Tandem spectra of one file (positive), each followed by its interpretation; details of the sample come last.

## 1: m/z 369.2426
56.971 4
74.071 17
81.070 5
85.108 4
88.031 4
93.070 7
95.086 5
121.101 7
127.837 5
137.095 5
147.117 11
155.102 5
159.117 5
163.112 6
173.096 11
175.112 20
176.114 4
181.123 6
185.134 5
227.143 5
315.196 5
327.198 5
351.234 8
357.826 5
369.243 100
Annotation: Tentative composition C24H33O3+. Observed at 4.8 min.
Peak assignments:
  81.070 = C6H9+
  88.031 = C7H4+•
  93.070 = C7H9+
  95.086 = C7H11+
  121.101 = C9H13+
  147.117 = C11H15+
  159.117 = C12H15+
  163.112 = C11H15O+
  173.096 = C12H13O+ (loss of C12H20O2)
  175.112 = C12H15O+ (loss of C12H18O2)
  181.123 = C11H17O2+ (loss of C13H16O)
  227.143 = C16H19O+ (loss of C8H14O2)
  315.196 = C20H27O3+ (loss of C4H6)
  369.243 = C24H33O3+ precursor
Candidates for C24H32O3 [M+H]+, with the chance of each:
  3-Oxochola-1,4,6-trien-24-oic acid, CC(CCC(=O)O)C1CCC2C3C=CC4=CC(=O)C=CC4(C)C3CCC12C: 5%
  CC1CC12CC1C3CCC4=CC(=O)CCC4(C)C3=CCC1(C)C2C(=O)CO: 5%
  CC=C1CC2C3CCC4=CC(=O)CCC4(C)C3=CCC2(C)C1(C)C(=O)CO: 5%
  CCC12CCC(=O)C=C1CCC1C2=CCC2(C)C1CCCC21CCC(=O)O1: 4%
  none of these: 81%

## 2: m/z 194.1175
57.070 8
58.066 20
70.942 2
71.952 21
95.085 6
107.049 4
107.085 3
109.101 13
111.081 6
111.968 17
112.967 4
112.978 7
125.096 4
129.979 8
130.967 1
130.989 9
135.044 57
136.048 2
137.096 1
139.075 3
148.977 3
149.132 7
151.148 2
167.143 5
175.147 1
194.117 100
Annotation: Ion C11H16NO2+, likely [M]+ of C11H16NO2; structure open. Observed at 4.8 min.
Peak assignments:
  57.070 = C4H9+ (loss of C7H7NO2)
  58.066 = C3H8N+ (loss of C8H8O2)
  95.085 = C7H11+ (loss of C4H5NO2)
  107.049 = C7H7O+ (loss of C4H9NO)
  107.085 = C8H11+ (loss of C3H5NO2)
  109.101 = C8H13+ (loss of C3H3NO2)
  111.081 = C7H11O+ (loss of C4H5NO)
  125.096 = C8H13O+ (loss of C3H3NO)
  135.044 = C8H7O2+ (loss of C3H9N)
  139.075 = C8H11O2+ (loss of C3H5N)
  194.117 = C11H16NO2+ precursor
Candidates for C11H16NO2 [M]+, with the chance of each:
  (4-carboxyphenyl)methyl-trimethylazanium, C[N+](C)(C)Cc1ccc(C(=O)O)cc1: 48%
  (3-carboxyphenyl)methyl-trimethylazanium, C[N+](C)(C)Cc1cccc(C(=O)O)c1: 3%
  none of these: 49%

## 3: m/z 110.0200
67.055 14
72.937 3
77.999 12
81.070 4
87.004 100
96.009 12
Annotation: Probably not a sample metabolite as such: magnesium adduct ion, MgC2H4N3O+. A better scan would help confirm this. Observed at 4.8 min.

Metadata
Source: Rattus
Instrument: Q Exactive
Preparation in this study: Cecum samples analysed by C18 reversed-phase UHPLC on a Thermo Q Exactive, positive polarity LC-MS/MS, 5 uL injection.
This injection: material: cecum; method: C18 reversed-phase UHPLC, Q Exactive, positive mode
Project: SEED - Rat Cecum
Keywords: SEED, CMI, rat, cecum
Repository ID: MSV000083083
